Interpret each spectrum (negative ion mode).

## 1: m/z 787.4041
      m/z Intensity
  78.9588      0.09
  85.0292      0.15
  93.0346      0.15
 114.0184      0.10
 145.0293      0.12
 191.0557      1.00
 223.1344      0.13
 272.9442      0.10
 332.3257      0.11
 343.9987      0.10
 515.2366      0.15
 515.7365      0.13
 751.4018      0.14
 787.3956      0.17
Low-mass fragments fit 93.0346 C6H5O-, 85.0292 C4H5O2-. Commonly read as 93.0346 (phenolate), though other structures fit. No formula scored well. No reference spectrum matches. CE 27.5.

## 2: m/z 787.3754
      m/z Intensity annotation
  59.0137      1.00 C2H3O2-
  71.0137      0.17 C3H3O2-
  73.0293      0.13 C3H5O2-
  83.0138      0.04 C4H3O2-
  85.0293      0.10 C4H5O2-
  87.0086      0.04 C3H3O3-
  89.0243      0.10 C3H5O3-
  93.0343      0.09  C6H5O-
 101.0242      0.15 C4H5O3-
 113.0243      0.08 C5H5O3-
 135.0450      0.08 C8H7O2-
 151.0033      0.07
 161.0451      0.04 C6H9O5-
 173.0453      0.08 C7H9O5-
 191.0560      0.77 C7H11O6-
 373.1869      0.14 C18H29O8-
 418.0337      0.04
Tentative composition C38H59O17-. CE 27.5.

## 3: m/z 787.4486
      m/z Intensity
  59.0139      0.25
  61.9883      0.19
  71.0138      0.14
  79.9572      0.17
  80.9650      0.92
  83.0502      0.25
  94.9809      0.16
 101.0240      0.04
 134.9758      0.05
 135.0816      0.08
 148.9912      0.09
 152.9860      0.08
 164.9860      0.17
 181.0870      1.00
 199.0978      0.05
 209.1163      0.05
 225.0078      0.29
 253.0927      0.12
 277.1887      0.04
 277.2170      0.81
Low-mass fragments fit 135.0816 C9H11O-, 83.0502 C5H7O-, 71.0138 C3H3O2-, 59.0139 C2H3O2-. No formula scored well. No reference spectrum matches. CE 27.5.

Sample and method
Study organism: Nerium oleander
MS platform: Q Exactive
Study: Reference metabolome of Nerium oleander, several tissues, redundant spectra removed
